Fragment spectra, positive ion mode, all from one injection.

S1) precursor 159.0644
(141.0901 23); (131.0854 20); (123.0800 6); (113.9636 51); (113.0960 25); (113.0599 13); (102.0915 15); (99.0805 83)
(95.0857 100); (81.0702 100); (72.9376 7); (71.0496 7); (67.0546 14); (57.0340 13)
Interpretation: Likely formula C7H10O4 ([M+H]+, ion C7H11O4+). tR 7.9 min.

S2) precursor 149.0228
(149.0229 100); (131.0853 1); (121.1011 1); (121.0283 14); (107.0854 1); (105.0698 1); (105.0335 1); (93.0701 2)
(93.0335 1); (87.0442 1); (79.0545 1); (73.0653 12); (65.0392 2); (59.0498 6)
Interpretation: Ion formula C8H5O3+; adduct and structure open. tR 8.0 min.

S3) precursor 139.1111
(139.1112 49) C9H15O+ (precursor); (121.1009 37) C9H13+ (H2O lost); (111.0439 100); (97.0648 14) C6H9O+ (C3H6 lost); (95.0856 24) C7H11+ (C2H4O lost); (95.0493 8) C6H7O+ (C3H8 lost); (93.0701 36) C7H9+ (C2H6O lost); (83.0495 33) C5H7O+ (C4H8 lost)
(83.0131 49); (81.0702 15) C6H9+ (C3H6O lost); (79.0545 13) C6H7+ (C3H8O lost); (69.0704 19) C5H9+ (C4H6O lost); (56.9654 23); (55.0184 9) C3H3O+ (C6H12 lost)
Interpretation: Ion formula C9H15O+; adduct and structure open. (p = 1.00). tR 7.6 min.

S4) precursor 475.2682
(475.2693 100) C28H35N4O3+ (precursor); (457.2589 18) C28H33N4O2+ (H2O lost); (401.2038 20); (400.2007 98) C25H26N3O2+ (C3H9NO lost); (399.2162 16) C25H27N4O+ (C3H8O2 lost); (386.2040 18); (385.2007 99) C24H25N4O+ (C4H10O2 lost); (382.1904 21) C25H24N3O+ (C3H11NO2 lost)
(341.1629 32) C23H21N2O+; (323.1526 16) C20H21NO3+•; (255.1483 17) C16H19N2O+; (215.1171 96) C13H15N2O+; (198.0907 37) C13H12NO+; (183.0910 25) C12H11N2+
Interpretation: Likely formula C28H34N4O3 ([M+H]+, ion C28H35N4O3+). (p = 0.85). tR 7.6 min.

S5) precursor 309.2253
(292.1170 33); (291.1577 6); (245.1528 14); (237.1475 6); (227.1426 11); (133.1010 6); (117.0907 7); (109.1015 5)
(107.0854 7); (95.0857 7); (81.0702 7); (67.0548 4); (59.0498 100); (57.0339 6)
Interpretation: By mass alone: 133.1010 C10H13+, 117.0907 C6H13O2+, 107.0854 C8H11+, 95.0857 C7H11+, 81.0702 C6H9+, 59.0498 C3H7O+, 57.0339 C3H5O+. tR 7.8 min.

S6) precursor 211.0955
(193.1216 14); (193.0854 30) C11H13O3+ (H2O lost); (193.0490 100); (175.0750 17) C11H11O2+ (2 H2O lost); (165.0906 26) C10H13O2+ (CH2O2 lost); (149.0591 27) C9H9O2+ (C2H6O2 lost); (147.0799 16) C10H11O+ (CH2O2 + H2O lost); (137.0958 19) C9H13O+ (C2H2O3 lost)
(133.1010 16) C10H13+ (CH2O4 lost); (119.0854 18) C9H11+ (C2H4O4 lost); (107.0854 15) C8H11+; (105.0698 16) C8H9+; (105.0335 20) C7H5O+; (85.0288 13) C4H5O2+
Interpretation: Likely formula C11H14O4 ([M+H]+, ion C11H15O4+). (p = 0.92). tR 7.6 min.

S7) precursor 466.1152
(297.0243 12); (296.0211 100) C12H10NO6S+; (251.0194 7); (250.0159 51) C11H8NO4S+; (213.0220 5) C9H9O4S+; (165.0540 61) C9H9O3+
Interpretation: Likely formula C21H23NO9S ([M+H]+, ion C21H24NO9S+). (p = 0.84). tR 7.9 min.

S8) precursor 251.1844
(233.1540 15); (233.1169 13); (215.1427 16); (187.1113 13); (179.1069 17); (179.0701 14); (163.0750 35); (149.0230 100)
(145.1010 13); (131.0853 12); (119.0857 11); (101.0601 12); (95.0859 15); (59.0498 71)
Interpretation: Best ion formula, uncertain: C12H27O5+. This scan alone may not settle the call. Much of the strong signal is not assigned to this ion. tR 7.7 min.

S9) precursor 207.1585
(189.1271 12); (189.0900 24); (161.0959 15); (161.0595 15); (149.0955 27); (147.1161 11); (147.0798 66); (119.0854 29) C9H11+ (CH12O4 lost)
(119.0489 16); (107.0856 13) C8H11+; (95.0856 43) C7H11+; (84.9599 20); (73.0652 100) C4H9O+; (59.0497 21) C3H7O+
Interpretation: Likely formula C10H22O4 ([M+H]+, ion C10H23O4+). Class: Organooxygen compounds. (p = 0.88). tR 7.6 min.
Chance of each structure for C10H22O4 [M+H]+: COCC(C)OCC(C)OCC(C)O: 0.22; 2-[2-(2-methoxypropoxy)propoxy]propan-1-ol, COC(C)COC(C)COC(C)CO: 0.03; not listed: 0.75

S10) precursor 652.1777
(354.0453 8); (353.0417 100); (351.0623 5) C18H11N2O6+; (347.0561 10); (308.0196 5); (307.0372 15); (250.0160 39); (223.0052 12)
(213.0210 13) C9H9O4S+; (209.0437 6) C10H9O5+; (199.0708 20) C8H11N2O4+; (177.0321 5) C5H9N2O3S+; (165.0542 51) C9H9O3+; (155.0809 8) C7H11N2O2+
Interpretation: Best ion formula, uncertain: C28H34N3O13S+. (p = 0.61). tR 7.9 min.

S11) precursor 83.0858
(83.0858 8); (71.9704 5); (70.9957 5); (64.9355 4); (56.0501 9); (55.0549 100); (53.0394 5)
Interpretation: Losses from the precursor: C2H4 to 55.0549. By mass alone: 55.0549 C4H7+. tR 7.7 min.

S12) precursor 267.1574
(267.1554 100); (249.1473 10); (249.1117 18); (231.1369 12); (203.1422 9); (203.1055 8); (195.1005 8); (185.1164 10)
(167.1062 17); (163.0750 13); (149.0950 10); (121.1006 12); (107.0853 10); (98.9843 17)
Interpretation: Losses from the precursor: H2O to 249.1473, 2 H2O to 231.1369, CH2O2 + H2O to 203.1422, C6H10O4 to 121.1006. By mass alone: 121.1006 C9H13+, 107.0853 C8H11+. tR 7.7 min.

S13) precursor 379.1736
(379.1730 100) C20H27O7+ (precursor); (361.1626 15) C20H25O6+ (H2O lost); (333.1662 16); (315.1574 34) C19H23O4+ (CH2O2 + H2O lost); (297.1466 16); (293.1368 24) C16H21O5+ (C4H6O2 lost); (273.1479 12) C17H21O3+; (256.0961 20)
(255.1379 12) C17H19O2+; (247.0962 14) C14H15O4+; (231.1221 12) C11H19O5+; (185.0972 14); (151.0752 12) C9H11O2+; (95.0855 11) C7H11+
Interpretation: Likely formula C20H26O7 ([M+H]+, ion C20H27O7+). (p = 0.84). tR 7.9 min.
Chance of each structure for C20H26O7 [M+H]+: Chaparrinone, CC1=CC(=O)C(O)C2(C)C1CC1OC(=O)CC3C(C)C(O)C4(O)OCC13C42: 0.21; C=C(C)C1(O)OC2CC3(C)OC(=CC3=O)C(C)C(OC)C3OC(=O)C1(C)C23: 0.08; CC1(O)C(=O)C23CC1CCC2C12C(CC4OC1OC(O)C2C4(C)C)OC3=O: 0.03; not listed: 0.68

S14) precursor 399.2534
(382.2270 25) C26H28N3+ (NH3 lost); (366.2023 24); (365.1994 100); (301.1770 9); (283.1672 9); (241.1697 33) C16H21N2+; (239.1536 55) C16H19N2+; (225.1463 10)
(224.1426 71) C16H18N+; (183.0912 14) C12H11N2+; (167.1062 18); (159.0912 60) C10H11N2+; (144.0806 10) C10H10N+; (58.0658 13) C3H8N+
Interpretation: Likely formula C26H30N4 ([M+H]+, ion C26H31N4+). (p = 0.95). tR 7.9 min.
Chance of each structure for C26H30N4 [M+H]+: Communesin K, CC(C)=CC1c2cccc3c2C24CCN1C1NCCC12c1ccccc1NC4N3C: 0.41; c1ccc2c3c([nH]c2c1)C(CCCCC1NCCc2c1[nH]c1ccccc21)NCC3: 0.11; CC1(C)CC23c4ccccc4NC2N2C(c4[nH]c5ccccc5c4CC2(C)C)C3N1: 0.03; not listed: 0.45

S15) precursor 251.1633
(235.1683 100); (235.1319 41) C14H19O3+ (CH4 lost); (217.1578 70); (193.0486 82); (189.1631 37) C14H21+ (CH2O3 lost); (189.1267 37) C13H17O+ (C2H6O2 lost); (177.1268 49) C12H17O+ (C3H6O2 lost); (175.1474 37) C13H19+ (C2H4O3 lost)
(167.1059 55) C10H15O2+ (C5H8O lost); (133.1007 44) C10H13+; (119.0851 48) C9H11+; (107.0855 55) C8H11+; (95.0856 43) C7H11+; (81.0701 36) C6H9+
Interpretation: Likely formula C15H22O3 ([M+H]+, ion C15H23O3+). (p = 0.84). tR 7.9 min.

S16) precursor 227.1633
(210.1273 29); (209.1522 32); (209.1155 30); (191.1422 26) C13H19O+ (2 H2O lost); (191.1063 41); (163.1111 27) C11H15O+ (C2H8O2 lost); (151.1111 62) C10H15O+ (C3H8O2 lost); (145.1007 30) C11H13+ (C2H10O3 lost)
(133.1006 26) C10H13+ (C3H10O3 lost); (123.0802 46) C8H11O+; (121.1010 33) C9H13+; (109.1011 100) C8H13+; (99.0806 28) C6H11O+; (93.0701 29) C7H9+
Interpretation: Likely formula C13H22O3 ([M+H]+, ion C13H23O3+). (p = 0.85). tR 7.6 min.
Chance of each structure for C13H22O3 [M+H]+: 6,6-dimethyl-2,5,10-undecanetrione, CC(=O)CCCC(C)(C)C(=O)CCC(C)=O: 0.18; not listed: 0.82

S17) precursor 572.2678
(355.1526 7); (323.1262 4); (250.1144 21); (249.1112 16) C14H17O4+; (237.1124 5) C13H17O4+; (233.1157 6); (193.0853 33) C11H13O3+; (181.0851 10) C10H13O3+
(181.0492 6) C9H9O4+; (179.0704 5) C10H11O3+; (168.0734 4); (167.0697 100) C9H11O3+; (163.0748 22) C10H11O2+; (161.0596 6) C10H9O2+
Interpretation: [M+NH4]+ of C27H38O12; a weak lead is Ssioriside, COc1cc(CC(CO)C(COC2OCC(O)C(O)C2O)Cc2cc(OC)c(O)c(OC)c2)cc(OC)c1O or something close to it. Class: Lignan glycosides. (p = 0.67). tR 7.7 min.
Chance of each structure for C27H38O12 [M+NH4]+: Ssioriside, COc1cc(CC(CO)C(COC2OCC(O)C(O)C2O)Cc2cc(OC)c(O)c(OC)c2)cc(OC)c1O: 0.67; not listed: 0.33

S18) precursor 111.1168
(95.0493 4); (93.0700 13); (91.0547 7); (88.0235 8); (88.0046 7); (83.0861 4); (83.0497 10); (79.0184 16)
(70.0130 6); (69.0704 100) C5H9+ (C3H6 lost); (67.0548 16) C5H7+ (C3H8 lost); (56.9655 15); (55.0549 29) C4H7+ (C4H8 lost); (55.0184 7)
Interpretation: Ion formula C8H15+; adduct and structure open. This scan alone may not settle the call. (p = 0.98). tR 7.8 min.

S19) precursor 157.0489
(139.1111 11); (139.0749 7); (139.0385 23) C7H7O3+ (H2O lost); (121.1007 11); (111.0801 11); (111.0439 100) C6H7O2+ (CH2O2 lost); (109.1010 6); (106.9920 6)
(97.0649 20); (95.0857 7); (93.0700 12); (83.0131 28) C4H3O2+ (C3H6O2 lost); (81.0704 8); (69.0704 17) C5H9+ (C2O4 lost)
Interpretation: Likely formula C7H8O4 ([M+H]+, ion C7H9O4+). (p = 0.86). tR 7.6 min.

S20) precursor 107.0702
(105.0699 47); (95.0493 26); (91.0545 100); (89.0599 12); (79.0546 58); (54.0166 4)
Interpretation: Ion formula C4H11O3+; adduct and structure open. This scan alone may not settle the call. Much of the strong signal is not assigned to this ion. tR 7.8 min.

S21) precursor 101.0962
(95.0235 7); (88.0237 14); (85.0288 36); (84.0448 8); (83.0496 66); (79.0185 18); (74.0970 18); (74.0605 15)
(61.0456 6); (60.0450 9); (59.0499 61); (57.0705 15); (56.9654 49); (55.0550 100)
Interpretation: Ion formula C6H13O+; adduct and structure open. This scan alone may not settle the call. tR 7.8 min.

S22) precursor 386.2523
(315.1940 43) C20H27O3+ (H9NO3 lost); (297.1849 15) C20H25O2+ (H11NO4 lost); (287.1986 22); (276.1669 11); (275.1627 100) C17H23O3+; (269.1882 40); (251.1789 27) C19H23+; (229.1580 56)
(185.0963 18) C13H13O+; (159.0802 13) C11H11O+; (147.0800 88) C10H11O+; (144.0807 13); (109.1012 13) C8H13+; (107.0493 22) C7H7O+
Interpretation: Likely formula C20H32O6 ([M+NH4]+, ion C20H36NO6+). This scan alone may not settle the call. (p = 0.73). tR 7.9 min.

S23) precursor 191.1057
(191.1057 25) C12H15O2+ (precursor); (177.0418 15); (173.0954 12) C12H13O+ (H2O lost); (163.1114 13) C11H15O+ (CO lost); (157.0854 32); (150.0260 12); (145.1007 23) C11H13+ (CH2O2 lost); (133.0647 12) C9H9O+ (C3H6O lost)
(129.0907 100); (111.0804 82) C7H11O+ (C5H4O lost); (105.0699 16) C8H9+ (C4H6O2 lost); (83.0859 64) C6H11+; (59.0497 23) C3H7O+; (55.0549 12) C4H7+
Interpretation: Ion formula C12H15O2+; adduct and structure open. (p = 0.99). tR 7.8 min.

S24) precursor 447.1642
(309.1116 42) C19H17O4+; (285.1121 54) C17H17O4+; (231.0642 40) C13H11O4+; (201.0904 67) C13H13O2+; (183.0803 34) C13H11O+; (177.0173 43) C9H5O4+; (173.0957 25) C12H13O+; (159.0797 100) C11H11O+
(151.0386 41) C8H7O3+; (131.0851 31) C10H11+; (131.0489 27) C9H7O+; (117.0697 44) C9H9+; (109.0284 49) C6H5O2+; (95.0493 98) C6H7O+
Interpretation: Likely formula C23H26O9 ([M+H]+, ion C23H27O9+). (p = 0.82). tR 7.9 min.

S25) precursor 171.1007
(171.1006 27) C9H15O3+ (precursor); (153.1269 22); (153.0905 80) C9H13O2+ (H2O lost); (135.1163 25); (135.0437 29); (125.0957 100) C8H13O+ (CH2O2 lost); (111.0805 30) C7H11O+ (C2H4O2 lost); (109.1011 45) C8H13+ (CH2O3 lost)
(107.0855 58) C8H11+ (CH2O2 + H2O lost); (95.0857 28) C7H11+ (C2H4O3 lost); (93.0700 33) C7H9+ (C2H6O3 lost); (83.0858 23) C6H11+ (C3H4O3 lost); (81.0703 21) C6H9+ (C3H6O3 lost); (69.0703 40) C5H9+
Interpretation: Likely formula C9H14O3 ([M+H]+, ion C9H15O3+). (p = 0.86). tR 8.0 min.

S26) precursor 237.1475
(237.1469 46) C14H21O3+ (precursor); (219.1733 91); (219.1377 61) C14H19O2+ (H2O lost); (201.1631 100); (191.1428 42) C13H19O+ (CH2O2 lost); (161.1319 49) C12H17+ (C2H4O3 lost); (159.1163 57) C12H15+ (C2H6O3 lost); (145.1007 62) C11H13+ (C3H8O3 lost)
(133.1009 43) C10H13+; (119.0854 44) C9H11+; (109.1011 54) C8H13+; (107.0856 47) C8H11+; (95.0857 57) C7H11+; (81.0702 46) C6H9+
Interpretation: Ion formula C14H21O3+; adduct and structure open. (p = 1.00). tR 7.9 min.

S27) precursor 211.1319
(193.1214 20) C12H17O2+ (H2O lost); (193.0853 42); (193.0490 100); (175.0749 24); (165.0906 42) C10H13O2+ (C2H6O lost); (149.0593 42) C9H9O2+ (C3H10O lost); (147.0799 28) C10H11O+ (C2H8O2 lost); (137.0961 29) C9H13O+ (C3H6O2 lost)
(133.1007 33) C10H13+ (C2H6O3 lost); (119.0854 26) C9H11+ (C3H8O3 lost); (105.0701 18) C8H9+; (105.0334 27) C7H5O+; (95.0856 19) C7H11+; (81.0700 17) C6H9+
Interpretation: Likely formula C12H18O3 ([M+H]+, ion C12H19O3+). (p = 1.00). tR 7.6 min.
Chance of each structure for C12H18O3 [M+H]+: Jasmonic acid, CCC=CCC1C(=O)CCC1CC(=O)O: 0.17; not listed: 0.83

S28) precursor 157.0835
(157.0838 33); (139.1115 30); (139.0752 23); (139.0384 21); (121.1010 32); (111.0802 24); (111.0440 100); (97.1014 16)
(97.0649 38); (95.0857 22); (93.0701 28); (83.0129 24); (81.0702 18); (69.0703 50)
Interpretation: Best ion formula, uncertain: C6H14NaO3+. This scan alone may not settle the call. Much of the strong signal is not assigned to this ion. tR 7.7 min.

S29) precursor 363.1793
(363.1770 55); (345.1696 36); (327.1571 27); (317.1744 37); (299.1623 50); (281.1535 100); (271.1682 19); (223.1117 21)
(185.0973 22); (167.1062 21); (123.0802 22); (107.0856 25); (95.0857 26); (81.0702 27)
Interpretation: Tentative formulas, best first: C21H23N4O2+ (score 0.13, explains 90%). Losses from the precursor: H2O to 345.1696, CH2O2 to 317.1744. By mass alone: 123.0802 C8H11O+, 107.0856 C8H11+, 95.0857 C7H11+, 81.0702 C6H9+. tR 7.8 min.

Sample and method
Listed for the study as a whole: Bacteria, Fungi
Instrument: Q Exactive Plus
Preparation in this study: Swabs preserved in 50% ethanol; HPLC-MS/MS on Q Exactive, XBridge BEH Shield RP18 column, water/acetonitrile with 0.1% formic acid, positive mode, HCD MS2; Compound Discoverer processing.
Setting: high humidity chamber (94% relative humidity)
Material: building material coupon swab
Data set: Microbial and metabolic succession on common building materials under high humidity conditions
Tags: metabolomics, built environment
